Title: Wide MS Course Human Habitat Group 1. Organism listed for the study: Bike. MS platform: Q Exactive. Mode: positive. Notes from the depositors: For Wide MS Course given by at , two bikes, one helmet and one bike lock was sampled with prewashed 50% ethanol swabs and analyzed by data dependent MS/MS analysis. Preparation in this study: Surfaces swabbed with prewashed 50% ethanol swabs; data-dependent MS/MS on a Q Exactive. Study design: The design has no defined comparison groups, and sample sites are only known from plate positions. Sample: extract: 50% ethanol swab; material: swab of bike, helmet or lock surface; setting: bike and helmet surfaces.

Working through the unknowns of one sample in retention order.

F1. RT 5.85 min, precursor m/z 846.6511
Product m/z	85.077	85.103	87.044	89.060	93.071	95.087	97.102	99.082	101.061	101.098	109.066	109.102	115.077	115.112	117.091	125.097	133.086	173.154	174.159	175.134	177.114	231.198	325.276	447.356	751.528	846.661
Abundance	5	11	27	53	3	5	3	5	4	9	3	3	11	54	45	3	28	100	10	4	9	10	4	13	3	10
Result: Ion C43H92NO14+, likely [M+NH4]+ of C43H88O14; structure open. (p = 0.74).
Structure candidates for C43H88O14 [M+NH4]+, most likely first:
  0.05 CCCCOC(C)COC(C)COC(C)COC(C)COC(C)COC(C)COC(C)COC(C)COC(C)COC(C)COC(C)COC(C)COC(C)CO
  0.04 CCCCOCC(C)OCC(C)OCC(C)OCC(C)OCC(C)OCC(C)OCC(C)OCC(C)OCC(C)OCC(C)OCC(C)OCC(C)OCC(C)O (in silico)
  0.03 CCCCOCCCOCCCOCCCOCCCOCCCOCCCOCCCOCCCOCCCOCCCOCCCOCCCOCCCO
  0.88 not listed
Peaks:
  87.044 = C4H7O2+
  89.060 = C4H9O2+
  95.087 = C7H11+
  115.112 = C7H15O+
  117.091 = C6H13O2+
  133.086 = C6H13O3+
  173.154 = C10H21O2+
  231.198 = C16H25N+•
  846.661 = precursor

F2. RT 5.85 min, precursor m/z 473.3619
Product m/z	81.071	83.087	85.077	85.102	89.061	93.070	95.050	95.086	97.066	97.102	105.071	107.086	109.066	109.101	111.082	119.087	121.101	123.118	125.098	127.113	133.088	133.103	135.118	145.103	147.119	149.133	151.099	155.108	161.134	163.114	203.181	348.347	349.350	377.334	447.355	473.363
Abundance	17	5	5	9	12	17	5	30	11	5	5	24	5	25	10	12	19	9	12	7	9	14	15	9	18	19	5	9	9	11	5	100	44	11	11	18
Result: Composition C30H49O4+; not identified further. Much of the strong signal is not assigned to this ion.

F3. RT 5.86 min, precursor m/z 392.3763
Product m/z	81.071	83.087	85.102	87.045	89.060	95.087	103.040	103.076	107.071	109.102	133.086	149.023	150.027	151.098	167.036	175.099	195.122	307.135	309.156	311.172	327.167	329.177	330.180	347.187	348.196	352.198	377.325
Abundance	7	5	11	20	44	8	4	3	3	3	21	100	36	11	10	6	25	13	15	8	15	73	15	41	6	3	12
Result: Small ions: 133.086 C6H13O3+, 89.060 C4H9O2+, 87.045 C4H7O2+.

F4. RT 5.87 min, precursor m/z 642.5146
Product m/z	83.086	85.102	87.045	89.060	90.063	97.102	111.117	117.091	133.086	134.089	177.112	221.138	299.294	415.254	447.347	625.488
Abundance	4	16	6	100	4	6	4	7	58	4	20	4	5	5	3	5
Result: Tentatively CCCCCCCCCCCCCCCOCCOCCOCCOCCOCCOCCOCCOCCOCCO or a related isomer (C33H68O10, [M+NH4]+). Likely class: Organooxygen compounds. (p = 0.52).
Structure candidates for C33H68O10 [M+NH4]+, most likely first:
  0.52 CCCCCCCCCCCCCCCOCCOCCOCCOCCOCCOCCOCCOCCOCCO
  0.48 not listed
Peaks:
  85.102 = C6H13+
  87.045 = C4H7O2+
  89.060 = C4H9O2+
  97.102 = C7H13+
  117.091 = C6H13O2+
  133.086 = C6H13O3+
  177.112 = C8H17O4+
  299.294 = C19H39O2+
  415.254 = C18H39O10+
  625.488 = C33H69O10+ (NH3 lost)

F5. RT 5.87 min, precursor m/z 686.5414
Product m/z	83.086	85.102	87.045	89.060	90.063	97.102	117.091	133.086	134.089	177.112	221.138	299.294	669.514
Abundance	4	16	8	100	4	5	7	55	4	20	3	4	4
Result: Tentatively CCCCCCCCCCCCCCCOCCOCCOCCOCCOCCOCCOCCOCCOCCOCCO or a related isomer (C35H72O11, [M+NH4]+). (p = 0.52).
Structure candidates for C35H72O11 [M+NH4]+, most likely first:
  0.37 CCCCCCCCCCCCCCCOCCOCCOCCOCCOCCOCCOCCOCCOCCOCCO
  0.63 not listed
Peaks:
  85.102 = C6H13+
  87.045 = C4H7O2+
  89.060 = C4H9O2+
  97.102 = C7H13+
  117.091 = C6H13O2+
  133.086 = C6H13O3+
  177.112 = C8H17O4+
  669.514 = C35H73O11+ (NH3 lost)

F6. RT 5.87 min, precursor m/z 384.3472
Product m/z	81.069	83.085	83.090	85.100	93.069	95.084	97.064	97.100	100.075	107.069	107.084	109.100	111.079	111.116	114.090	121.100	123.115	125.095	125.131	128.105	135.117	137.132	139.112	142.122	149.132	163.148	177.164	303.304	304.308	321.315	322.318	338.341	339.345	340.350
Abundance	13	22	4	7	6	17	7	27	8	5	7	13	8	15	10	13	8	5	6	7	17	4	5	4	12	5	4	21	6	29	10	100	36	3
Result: Composition C23H46NO3+; not identified further. A better scan would help confirm this. (p = 0.95).
Peaks:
  81.069 = C6H9+
  83.085 = C6H11+
  135.117 = C10H15+
  137.132 = C10H17+
  139.112 = C9H15O+
  142.122 = C8H16NO+
  149.132 = C11H17+
  163.148 = C12H19+
  177.164 = C13H21+
  303.304 = C22H39+ (CH7NO3 lost)
  321.315 = C22H41O+ (CH5NO2 lost)
  338.341 = C22H44NO+ (CH2O2 lost)

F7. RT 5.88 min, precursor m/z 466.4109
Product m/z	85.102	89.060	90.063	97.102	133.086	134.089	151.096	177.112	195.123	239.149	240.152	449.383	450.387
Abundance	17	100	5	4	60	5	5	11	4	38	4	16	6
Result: Tentatively CCCCCCCCCCCCCCCOCCOCCOCCOCCOCCO or a related isomer (C25H52O6, [M+NH4]+). Likely class: Organooxygen compounds. (p = 0.54).
Structure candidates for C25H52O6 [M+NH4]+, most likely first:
  0.54 CCCCCCCCCCCCCCCOCCOCCOCCOCCOCCO
  0.46 not listed
Peaks:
  85.102 = C6H13+
  151.096 = C6H15O4+
  239.149 = C10H23O6+
  449.383 = C25H53O6+ (NH3 lost)

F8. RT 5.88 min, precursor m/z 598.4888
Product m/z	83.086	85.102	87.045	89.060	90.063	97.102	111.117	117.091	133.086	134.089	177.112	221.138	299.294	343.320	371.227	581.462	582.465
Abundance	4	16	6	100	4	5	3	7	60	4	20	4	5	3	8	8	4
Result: Tentatively CCCCCCCCCCCCCCCOCCOCCOCCOCCOCCOCCOCCOCCO or a related isomer (C31H64O9, [M+NH4]+). Likely class: Organooxygen compounds. (p = 0.68).
Structure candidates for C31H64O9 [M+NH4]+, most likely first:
  0.68 CCCCCCCCCCCCCCCOCCOCCOCCOCCOCCOCCOCCOCCO
  0.32 not listed
Peaks:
  83.086 = C6H11+
  85.102 = C6H13+
  87.045 = C4H7O2+
  97.102 = C7H13+
  117.091 = C6H13O2+
  299.294 = C19H39O2+
  371.227 = C16H35O9+
  581.462 = C31H65O9+ (NH3 lost)

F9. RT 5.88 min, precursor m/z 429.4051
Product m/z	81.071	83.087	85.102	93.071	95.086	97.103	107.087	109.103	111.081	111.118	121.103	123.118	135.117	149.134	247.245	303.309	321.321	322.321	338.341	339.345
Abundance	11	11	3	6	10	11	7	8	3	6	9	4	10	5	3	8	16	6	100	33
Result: Neutral losses: C3H9NO2 to 338.341. Small ions: 135.117 C10H15+, 95.086 C7H11+.

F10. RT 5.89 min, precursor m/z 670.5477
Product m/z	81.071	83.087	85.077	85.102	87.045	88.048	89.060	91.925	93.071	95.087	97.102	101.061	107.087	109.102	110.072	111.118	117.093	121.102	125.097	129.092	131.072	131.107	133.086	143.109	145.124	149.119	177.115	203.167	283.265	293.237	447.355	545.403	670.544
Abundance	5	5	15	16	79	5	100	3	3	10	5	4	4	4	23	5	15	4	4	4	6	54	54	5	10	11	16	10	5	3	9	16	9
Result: Tentatively CCCCCCCCCCCCCCOCC(C)OCC(C)OCC(C)OCCOCCOCCOCCOCCOCCO or a related isomer (C35H72O10, [M+NH4]+). A better scan would help confirm this. (p = 0.50).
Peaks:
  81.071 = C6H9+
  85.102 = C6H13+
  87.045 = C4H7O2+
  107.087 = C8H11+
  131.107 = C7H15O2+
  203.167 = C14H21N+•
  670.544 = precursor

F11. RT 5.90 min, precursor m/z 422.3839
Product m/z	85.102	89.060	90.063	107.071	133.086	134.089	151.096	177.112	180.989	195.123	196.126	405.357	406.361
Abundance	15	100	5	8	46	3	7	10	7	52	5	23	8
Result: Tentatively 2-[2-[2-(2-pentadecoxyethoxy)ethoxy]ethoxy]ethanol, CCCCCCCCCCCCCCCOCCOCCOCCOCCO or a related isomer (C23H48O5, [M+NH4]+). (p = 0.53).
Structure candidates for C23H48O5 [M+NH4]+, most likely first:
  0.53 2-[2-[2-(2-pentadecoxyethoxy)ethoxy]ethoxy]ethanol, CCCCCCCCCCCCCCCOCCOCCOCCOCCO
  0.47 not listed
Peaks:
  85.102 = C6H13+
  107.071 = C4H11O3+
  151.096 = C6H15O4+
  195.123 = C8H19O5+
  405.357 = C23H49O5+ (NH3 lost)

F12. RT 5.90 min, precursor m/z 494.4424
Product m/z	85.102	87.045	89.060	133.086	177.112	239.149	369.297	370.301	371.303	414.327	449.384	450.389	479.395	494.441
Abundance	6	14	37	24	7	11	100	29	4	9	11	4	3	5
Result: Neutral losses: C2H7N to 449.384. Small ions: 133.086 C6H13O3+, 89.060 C4H9O2+, 87.045 C4H7O2+, 85.102 C6H13+.

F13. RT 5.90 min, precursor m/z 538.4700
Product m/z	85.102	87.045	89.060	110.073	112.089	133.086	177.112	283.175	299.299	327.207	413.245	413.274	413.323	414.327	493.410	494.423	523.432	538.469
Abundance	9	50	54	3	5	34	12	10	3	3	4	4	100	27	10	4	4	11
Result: Best ion formula, uncertain: C29H64NO7+. (p = 0.54).
Peaks:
  85.102 = C6H13+
  87.045 = C4H7O2+
  283.175 = C12H27O7+
  493.410 = C27H57O7+ (C2H7N lost)
  538.469 = precursor

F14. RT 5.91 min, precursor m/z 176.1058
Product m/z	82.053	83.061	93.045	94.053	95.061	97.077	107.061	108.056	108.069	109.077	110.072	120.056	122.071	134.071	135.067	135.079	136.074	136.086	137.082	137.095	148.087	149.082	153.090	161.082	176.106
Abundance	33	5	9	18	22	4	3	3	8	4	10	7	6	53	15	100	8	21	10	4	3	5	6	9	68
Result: Small ions: 134.071 C7H8N3+, 122.071 C6H8N3+, 120.056 C6H6N3+.

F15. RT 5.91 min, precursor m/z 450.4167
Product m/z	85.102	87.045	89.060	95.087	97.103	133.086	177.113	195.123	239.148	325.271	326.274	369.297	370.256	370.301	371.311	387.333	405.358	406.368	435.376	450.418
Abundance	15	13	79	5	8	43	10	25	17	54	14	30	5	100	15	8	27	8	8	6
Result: Small ions: 133.086 C6H13O3+, 89.060 C4H9O2+, 87.045 C4H7O2+, 85.102 C6H13+.

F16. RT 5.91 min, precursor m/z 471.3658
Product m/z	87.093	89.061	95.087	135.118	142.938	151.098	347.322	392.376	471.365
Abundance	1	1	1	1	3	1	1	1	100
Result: Composition C25H52NaO6+; not identified further. This ion alone may not settle the call.
